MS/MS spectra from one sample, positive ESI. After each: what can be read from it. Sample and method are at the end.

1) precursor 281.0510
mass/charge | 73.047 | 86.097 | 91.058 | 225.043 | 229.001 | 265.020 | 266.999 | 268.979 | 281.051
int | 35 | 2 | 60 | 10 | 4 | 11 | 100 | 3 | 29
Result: Reads as siloxane background ion. Retention 1.3 min.

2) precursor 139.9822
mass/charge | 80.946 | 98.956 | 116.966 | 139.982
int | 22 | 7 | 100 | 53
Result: Reads as inorganic or metal-containing ion. Retention 1.3 min.

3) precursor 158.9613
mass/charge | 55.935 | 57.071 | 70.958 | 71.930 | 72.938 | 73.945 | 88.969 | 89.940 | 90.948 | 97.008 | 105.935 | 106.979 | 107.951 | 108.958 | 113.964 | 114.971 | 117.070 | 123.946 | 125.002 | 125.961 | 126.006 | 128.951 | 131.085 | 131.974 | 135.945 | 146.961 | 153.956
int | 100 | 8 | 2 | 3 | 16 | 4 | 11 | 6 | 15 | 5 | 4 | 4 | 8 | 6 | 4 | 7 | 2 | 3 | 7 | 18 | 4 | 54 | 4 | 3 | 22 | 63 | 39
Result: Reads as inorganic or metal-containing ion. Retention 1.3 min.

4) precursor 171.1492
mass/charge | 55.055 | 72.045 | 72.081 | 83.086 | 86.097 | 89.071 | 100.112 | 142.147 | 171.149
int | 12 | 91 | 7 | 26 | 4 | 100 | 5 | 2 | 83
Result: Likely formula C9H18N2O ([M+H]+, ion C9H19N2O+). Retention 1.3 min.
Structure candidates for C9H18N2O [M+H]+, most likely first: 3-Cyclohexyl-1,1-dimethylurea, CN(C)C(=O)NC1CCCCC1, p=28%; other, p=72%
Peaks: 171.149: C9H19N2O+ (precursor); 100.112: C6H14N+; 89.071: C3H9N2O+; 83.086: C6H11+; 72.081: C4H10N+; 72.045: C3H6NO+; 55.055: C4H7+

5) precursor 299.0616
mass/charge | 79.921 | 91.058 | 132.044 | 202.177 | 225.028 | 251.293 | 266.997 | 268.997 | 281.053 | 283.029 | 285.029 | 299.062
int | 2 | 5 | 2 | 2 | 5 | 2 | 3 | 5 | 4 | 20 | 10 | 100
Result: Reads as metal adduct ion. Retention 1.3 min.

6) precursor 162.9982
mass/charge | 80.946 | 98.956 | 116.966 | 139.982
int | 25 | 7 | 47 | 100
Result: Reads as inorganic or metal-containing ion. Retention 1.3 min.

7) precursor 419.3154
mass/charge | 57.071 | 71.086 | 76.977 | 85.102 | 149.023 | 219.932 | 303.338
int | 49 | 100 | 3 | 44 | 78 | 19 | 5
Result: Likely formula C26H42O4 ([M+H]+, ion C26H43O4+). Retention 1.3 min.
Structure candidates for C26H42O4 [M+H]+, most likely first: Diisononyl phthalate, CC(C)CCCCCCOC(=O)c1ccccc1C(=O)OCCCCCCC(C)C, p=30%; Bis(3,5,5-trimethylhexyl) phthalate, CC(CCOC(=O)c1ccccc1C(=O)OCCC(C)CC(C)(C)C)CC(C)(C)C, p=5%; bis(2,4-dimethylheptyl) benzene-1,2-dicarboxylate, CCCC(C)CC(C)COC(=O)c1ccccc1C(=O)OCC(C)CC(C)CCC, p=3%; other, p=62%
Peaks: 149.023: C8H5O3+; 85.102: C6H13+; 71.086: C5H11+; 57.071: C4H9+

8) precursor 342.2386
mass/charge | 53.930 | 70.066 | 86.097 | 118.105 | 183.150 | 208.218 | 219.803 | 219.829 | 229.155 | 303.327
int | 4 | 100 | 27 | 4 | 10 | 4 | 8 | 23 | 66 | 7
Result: [M+H]+ of C17H31N3O4; a weak lead is diprotin A, CCC(C)C(N)C(=O)N1CCCC1C(=O)NC(C(=O)O)C(C)CC or something close to it. Retention 1.3 min.
Structure candidates for C17H31N3O4 [M+H]+, most likely first: diprotin A, CCC(C)C(N)C(=O)N1CCCC1C(=O)NC(C(=O)O)C(C)CC, p=59%; Ile-Pro-Leu, CCC(C)C(N)C(=O)N1CCCC1C(=O)NC(CC(C)C)C(=O)O, p=4%; Leu-Pro-Ile, CCC(C)C(NC(=O)C1CCCN1C(=O)C(N)CC(C)C)C(=O)O, p=3%; other, p=34%
Peaks: 229.155: C11H21N2O3+; 183.150: C10H19N2O+; 86.097: C5H12N+; 70.066: C4H8N+

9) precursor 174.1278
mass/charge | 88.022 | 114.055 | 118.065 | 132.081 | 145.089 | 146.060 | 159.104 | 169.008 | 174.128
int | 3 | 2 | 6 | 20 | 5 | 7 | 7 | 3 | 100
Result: Likely 2,2,4-Trimethyl-1,2-dihydroquinoline, CC1=CC(C)(C)Nc2ccccc21 (C12H15N, [M+H]+). Retention 1.3 min.
Structure candidates for C12H15N [M+H]+, most likely first: 2,2,4-Trimethyl-1,2-dihydroquinoline, CC1=CC(C)(C)Nc2ccccc21, p=74%; other, p=26%
Peaks: 174.128: C12H16N+ (precursor); 159.104: C11H13N+•; 145.089: C10H11N+•; 132.081: C9H10N+; 118.065: C8H8N+

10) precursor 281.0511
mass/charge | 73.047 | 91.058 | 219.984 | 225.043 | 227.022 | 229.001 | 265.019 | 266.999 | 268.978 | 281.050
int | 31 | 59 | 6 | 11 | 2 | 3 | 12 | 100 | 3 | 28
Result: Reads as siloxane background ion. Retention 1.4 min.

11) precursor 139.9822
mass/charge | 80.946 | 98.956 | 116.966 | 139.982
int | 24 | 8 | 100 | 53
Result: Reads as inorganic or metal-containing ion. Retention 1.4 min.

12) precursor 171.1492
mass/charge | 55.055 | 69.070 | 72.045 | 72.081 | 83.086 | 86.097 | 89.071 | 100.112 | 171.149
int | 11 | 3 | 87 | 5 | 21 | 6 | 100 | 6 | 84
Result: Likely formula C9H18N2O ([M+H]+, ion C9H19N2O+). Retention 1.4 min.
Structure candidates for C9H18N2O [M+H]+, most likely first: 3-Cyclohexyl-1,1-dimethylurea, CN(C)C(=O)NC1CCCCC1, p=28%; other, p=72%
Peaks: 171.149: C9H19N2O+ (precursor); 100.112: C6H14N+; 89.071: C3H9N2O+; 86.097: C5H12N+; 83.086: C6H11+; 72.081: C4H10N+; 72.045: C3H6NO+; 55.055: C4H7+

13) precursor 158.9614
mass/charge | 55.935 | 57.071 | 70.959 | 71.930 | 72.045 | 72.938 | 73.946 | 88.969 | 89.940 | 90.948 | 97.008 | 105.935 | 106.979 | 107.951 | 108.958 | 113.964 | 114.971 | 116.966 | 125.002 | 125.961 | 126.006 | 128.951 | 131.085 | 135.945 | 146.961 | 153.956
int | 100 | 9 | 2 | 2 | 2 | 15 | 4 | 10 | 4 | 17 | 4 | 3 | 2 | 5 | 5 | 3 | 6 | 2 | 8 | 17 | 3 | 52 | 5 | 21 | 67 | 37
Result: Reads as inorganic or metal-containing ion. Retention 1.4 min.

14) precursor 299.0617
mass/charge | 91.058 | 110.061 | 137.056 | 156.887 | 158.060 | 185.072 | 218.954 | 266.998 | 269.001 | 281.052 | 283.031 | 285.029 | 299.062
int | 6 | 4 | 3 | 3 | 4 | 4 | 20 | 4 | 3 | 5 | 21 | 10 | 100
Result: Ion formula probably C12H16N2O3PS+. This scan alone may not settle the call. Retention 1.4 min.

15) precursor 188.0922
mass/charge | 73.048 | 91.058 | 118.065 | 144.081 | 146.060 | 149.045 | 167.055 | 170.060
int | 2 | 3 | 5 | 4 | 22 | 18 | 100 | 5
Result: Reads as siloxane background ion. Retention 1.4 min.

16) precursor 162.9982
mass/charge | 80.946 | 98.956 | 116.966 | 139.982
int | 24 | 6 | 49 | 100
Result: Reads as inorganic or metal-containing ion. Retention 1.4 min.

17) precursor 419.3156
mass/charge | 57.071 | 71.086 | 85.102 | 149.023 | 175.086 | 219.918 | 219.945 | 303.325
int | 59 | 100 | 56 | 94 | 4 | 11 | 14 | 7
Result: Likely formula C26H42O4 ([M+H]+, ion C26H43O4+). Retention 1.4 min.
Structure candidates for C26H42O4 [M+H]+, most likely first: Diisononyl phthalate, CC(C)CCCCCCOC(=O)c1ccccc1C(=O)OCCCCCCC(C)C, p=30%; Bis(3,5,5-trimethylhexyl) phthalate, CC(CCOC(=O)c1ccccc1C(=O)OCCC(C)CC(C)(C)C)CC(C)(C)C, p=5%; bis(2,4-dimethylheptyl) benzene-1,2-dicarboxylate, CCCC(C)CC(C)COC(=O)c1ccccc1C(=O)OCC(C)CC(C)CCC, p=3%; other, p=62%
Peaks: 149.023: C8H5O3+; 85.102: C6H13+; 71.086: C5H11+; 57.071: C4H9+

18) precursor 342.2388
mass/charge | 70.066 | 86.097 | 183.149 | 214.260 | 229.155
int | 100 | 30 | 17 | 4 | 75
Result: [M+H]+ of C17H31N3O4; a weak lead is diprotin A, CCC(C)C(N)C(=O)N1CCCC1C(=O)NC(C(=O)O)C(C)CC or something close to it. Retention 1.4 min.
Structure candidates for C17H31N3O4 [M+H]+, most likely first: diprotin A, CCC(C)C(N)C(=O)N1CCCC1C(=O)NC(C(=O)O)C(C)CC, p=61%; Ile-Pro-Leu, CCC(C)C(N)C(=O)N1CCCC1C(=O)NC(CC(C)C)C(=O)O, p=4%; Leu-Pro-Ile, CCC(C)C(NC(=O)C1CCCN1C(=O)C(N)CC(C)C)C(=O)O, p=3%; other, p=32%
Peaks: 229.155: C11H21N2O3+; 183.149: C10H19N2O+; 86.097: C5H12N+; 70.066: C4H8N+

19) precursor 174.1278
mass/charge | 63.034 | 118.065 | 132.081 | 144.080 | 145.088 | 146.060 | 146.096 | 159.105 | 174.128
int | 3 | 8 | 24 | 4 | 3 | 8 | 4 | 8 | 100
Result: Tentatively 2,2,4-Trimethyl-1,2-dihydroquinoline, CC1=CC(C)(C)Nc2ccccc21 (C12H15N, [M+H]+). Retention 1.4 min.
Structure candidates for C12H15N [M+H]+, most likely first: 2,2,4-Trimethyl-1,2-dihydroquinoline, CC1=CC(C)(C)Nc2ccccc21, p=64%; other, p=36%
Peaks: 174.128: C12H16N+ (precursor); 159.105: C11H13N+•; 146.096: C10H12N+; 145.088: C10H11N+•; 144.080: C10H10N+; 132.081: C9H10N+; 118.065: C8H8N+

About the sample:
Listed for the study as a whole: Botrytis cinerea, Bacillus subtilis
Acquired on: Q Exactive HF
Preparation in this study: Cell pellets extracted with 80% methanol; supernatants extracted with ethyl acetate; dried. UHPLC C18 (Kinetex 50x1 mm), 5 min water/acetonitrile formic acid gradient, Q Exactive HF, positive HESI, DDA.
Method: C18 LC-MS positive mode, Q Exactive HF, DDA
Dataset: Botrytis-Bacillus - Interaction
